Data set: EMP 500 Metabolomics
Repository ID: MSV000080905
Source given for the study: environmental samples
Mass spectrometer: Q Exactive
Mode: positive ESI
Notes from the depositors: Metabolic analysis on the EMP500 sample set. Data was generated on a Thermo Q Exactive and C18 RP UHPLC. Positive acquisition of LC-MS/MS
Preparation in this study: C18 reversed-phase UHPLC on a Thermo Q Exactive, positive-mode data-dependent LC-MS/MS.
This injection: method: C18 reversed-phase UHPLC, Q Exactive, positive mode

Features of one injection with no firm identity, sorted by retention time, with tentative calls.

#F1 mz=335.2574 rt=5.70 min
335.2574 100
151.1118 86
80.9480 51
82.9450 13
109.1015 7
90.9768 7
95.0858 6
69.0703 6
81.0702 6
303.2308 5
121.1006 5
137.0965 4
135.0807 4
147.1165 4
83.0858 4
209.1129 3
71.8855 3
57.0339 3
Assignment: The ion is C21H35O3+. A better scan would help confirm this.
Candidates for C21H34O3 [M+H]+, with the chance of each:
COC(=O)CC(C)CCC1C(C)=CC(=O)C2C(C)(C)CCCC12C, p=10%
CCCc1oc(C=CCCCCCCCCC(=O)OC)c(C)c1C (in silico), p=5%
something else, p=85%
Assigned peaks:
335.2574 C21H35O3+ precursor
303.2308 C20H31O2+ (loss of CH4O)
151.1118 C10H15O+ (loss of C11H20O2)
147.1165 C11H15+ (loss of C10H20O3)
137.0965 C9H13O+ (loss of C12H22O2)
135.0807 C9H11O+
121.1006 C9H13+
109.1015 C8H13+
95.0858 C7H11+
83.0858 C6H11+
81.0702 C6H9+
69.0703 C5H9+

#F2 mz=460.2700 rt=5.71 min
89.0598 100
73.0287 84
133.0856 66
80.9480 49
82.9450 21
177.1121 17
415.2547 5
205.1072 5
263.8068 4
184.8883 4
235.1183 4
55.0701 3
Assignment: Small ions: 89.0598 C4H9O2+, 73.0287 C3H5O2+. Candidate ion formulas, none certain: C26H38NO6+ (64% of fragment height). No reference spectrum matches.

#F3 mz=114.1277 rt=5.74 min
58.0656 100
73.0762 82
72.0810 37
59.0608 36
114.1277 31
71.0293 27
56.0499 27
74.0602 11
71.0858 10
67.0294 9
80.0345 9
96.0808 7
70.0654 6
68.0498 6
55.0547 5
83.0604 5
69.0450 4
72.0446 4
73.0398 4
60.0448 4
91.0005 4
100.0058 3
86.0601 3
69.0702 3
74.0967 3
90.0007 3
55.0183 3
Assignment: Ion C7H16N+, likely [M+H]+ of C7H15N; structure open.
Candidates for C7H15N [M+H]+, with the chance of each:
N-ethenyl-3-methylbutan-1-amine, C=CNCCC(C)C, p=6%
1-(3-methylbutyl)aziridine, CC(C)CCN1CC1, p=5%
something else, p=89%
Assigned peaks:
114.1277 C7H16N+ precursor
72.0810 C4H10N+ (loss of C3H6)
71.0858 C5H11+ (loss of C2H5N)
70.0654 C4H8N+ (loss of C3H8)
58.0656 C3H8N+ (loss of C4H8)
56.0499 C3H6N+ (loss of C4H10)
55.0547 C4H7+ (loss of C3H9N)

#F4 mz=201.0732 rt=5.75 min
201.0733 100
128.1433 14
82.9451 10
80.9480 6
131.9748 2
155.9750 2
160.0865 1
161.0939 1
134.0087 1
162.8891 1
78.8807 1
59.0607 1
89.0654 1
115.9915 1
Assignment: Likely inorganic or metal-containing ion. A better scan would help confirm this.

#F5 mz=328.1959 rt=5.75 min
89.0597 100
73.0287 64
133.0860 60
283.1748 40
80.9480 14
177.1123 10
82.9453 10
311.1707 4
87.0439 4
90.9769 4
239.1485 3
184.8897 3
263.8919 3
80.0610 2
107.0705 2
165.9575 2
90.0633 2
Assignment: [M+NH4]+ of C13H26O8, probably O=COCCOCCOCCOCCOCCOCCO. Class: Carboxylic acids and derivatives.
Candidates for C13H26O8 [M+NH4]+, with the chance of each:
O=COCCOCCOCCOCCOCCOCCO, p=75%
something else, p=25%
Assigned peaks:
311.1707 C13H27O8+ (loss of NH3)
283.1748 C12H27O7+ (loss of CH3NO)
177.1123 C8H17O4+ (loss of C5H13NO4)
133.0860 C6H13O3+ (loss of C7H17NO5)
89.0597 C4H9O2+
73.0287 C3H5O2+

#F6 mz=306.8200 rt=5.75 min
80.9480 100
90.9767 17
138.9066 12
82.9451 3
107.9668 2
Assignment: Likely inorganic or metal-containing ion.

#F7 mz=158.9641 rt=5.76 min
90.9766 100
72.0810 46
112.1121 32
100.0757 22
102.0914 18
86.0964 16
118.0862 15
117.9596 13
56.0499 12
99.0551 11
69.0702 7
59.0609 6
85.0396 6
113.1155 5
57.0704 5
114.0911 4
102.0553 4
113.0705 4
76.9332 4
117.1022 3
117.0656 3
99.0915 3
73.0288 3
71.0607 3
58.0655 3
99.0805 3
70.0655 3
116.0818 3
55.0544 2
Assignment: Formula: undetermined. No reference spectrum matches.

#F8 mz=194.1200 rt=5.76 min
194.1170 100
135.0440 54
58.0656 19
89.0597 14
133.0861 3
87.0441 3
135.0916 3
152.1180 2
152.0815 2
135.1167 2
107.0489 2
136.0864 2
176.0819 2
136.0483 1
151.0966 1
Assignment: Ion C11H16NO2+, likely [M+H]+ of C11H15NO2; structure open.
Assigned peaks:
194.1170 C11H16NO2+ precursor
135.0440 C8H7O2+ (loss of C3H9N)
87.0441 C4H7O2+ (loss of C7H9N)
58.0656 C3H8N+ (loss of C8H8O2)

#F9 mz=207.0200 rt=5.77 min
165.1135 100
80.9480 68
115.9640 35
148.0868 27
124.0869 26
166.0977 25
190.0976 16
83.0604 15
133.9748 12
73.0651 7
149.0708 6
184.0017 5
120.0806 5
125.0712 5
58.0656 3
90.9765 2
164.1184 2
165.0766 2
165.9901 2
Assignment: Formula: undetermined. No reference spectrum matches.

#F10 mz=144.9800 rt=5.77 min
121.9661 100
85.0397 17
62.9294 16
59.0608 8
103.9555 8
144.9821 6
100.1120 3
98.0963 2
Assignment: Likely inorganic or metal-containing ion. A better scan would help confirm this.

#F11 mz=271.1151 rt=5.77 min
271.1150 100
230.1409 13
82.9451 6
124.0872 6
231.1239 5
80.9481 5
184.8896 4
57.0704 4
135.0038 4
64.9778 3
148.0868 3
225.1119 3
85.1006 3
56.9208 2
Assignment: Likely inorganic or metal-containing ion. A better scan would help confirm this.

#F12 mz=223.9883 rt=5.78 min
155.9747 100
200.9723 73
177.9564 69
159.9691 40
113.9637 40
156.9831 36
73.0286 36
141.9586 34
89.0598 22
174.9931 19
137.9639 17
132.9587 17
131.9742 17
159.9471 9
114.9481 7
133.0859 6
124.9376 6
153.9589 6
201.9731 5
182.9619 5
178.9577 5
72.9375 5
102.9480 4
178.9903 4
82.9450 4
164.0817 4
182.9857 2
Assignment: Likely inorganic or metal-containing ion.

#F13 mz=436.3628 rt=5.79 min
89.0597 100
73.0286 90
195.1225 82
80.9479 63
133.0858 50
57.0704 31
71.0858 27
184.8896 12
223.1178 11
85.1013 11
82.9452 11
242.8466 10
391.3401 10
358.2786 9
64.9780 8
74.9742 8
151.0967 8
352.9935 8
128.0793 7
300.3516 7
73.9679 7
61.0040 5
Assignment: Ion C23H50NO6+, likely [M+NH4]+ of C23H46O6; structure open. Class: Carboxylic acids and derivatives.
Candidates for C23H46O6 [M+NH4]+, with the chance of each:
CCCCCCCCCCCCCCOCCOCCOCCOCCOC=O (in silico), p=21%
something else, p=79%
Assigned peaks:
391.3401 C22H47O5+ (loss of CH3NO)
223.1178 C9H19O6+
195.1225 C8H19O5+
151.0967 C6H15O4+
85.1013 C6H13+
73.0286 C3H5O2+
71.0858 C5H11+
57.0704 C4H9+

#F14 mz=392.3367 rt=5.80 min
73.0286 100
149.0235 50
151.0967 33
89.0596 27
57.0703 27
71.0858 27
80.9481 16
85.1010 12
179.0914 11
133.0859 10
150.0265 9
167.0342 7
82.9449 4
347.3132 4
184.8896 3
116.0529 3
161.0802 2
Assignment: Ion C21H46NO5+, likely [M+NH4]+ of C21H42O5; structure open.
Candidates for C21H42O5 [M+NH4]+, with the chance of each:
CCCCCCCCCCCCCCOCCOCCOCCOC=O (in silico), p=19%
something else, p=81%
Assigned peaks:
179.0914 C7H15O5+
151.0967 C6H15O4+
85.1010 C6H13+
73.0286 C3H5O2+
71.0858 C5H11+
57.0703 C4H9+

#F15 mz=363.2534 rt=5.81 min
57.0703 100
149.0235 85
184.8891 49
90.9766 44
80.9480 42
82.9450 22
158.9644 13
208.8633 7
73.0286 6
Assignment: Tentative composition C22H35O4+.
Candidates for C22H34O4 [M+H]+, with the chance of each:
Diisoheptyl phthalate, CC(C)CCCCOC(=O)c1ccccc1C(=O)OCCCCC(C)C, p=24%
Diheptyl phthalate, CCCCCCCOC(=O)c1ccccc1C(=O)OCCCCCCC, p=7%
something else, p=69%
Assigned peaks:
149.0235 C8H5O3+
73.0286 C3H5O2+
57.0703 C4H9+

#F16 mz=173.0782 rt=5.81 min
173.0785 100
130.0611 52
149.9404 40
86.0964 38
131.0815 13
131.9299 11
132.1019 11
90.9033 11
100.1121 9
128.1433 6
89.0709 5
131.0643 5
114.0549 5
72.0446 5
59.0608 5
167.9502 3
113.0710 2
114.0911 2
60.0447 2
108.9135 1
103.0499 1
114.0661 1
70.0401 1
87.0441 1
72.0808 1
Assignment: Small ions: 131.0815 C5H11N2O2+, 114.0549 C5H8NO2+. Formula: undetermined. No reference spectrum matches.
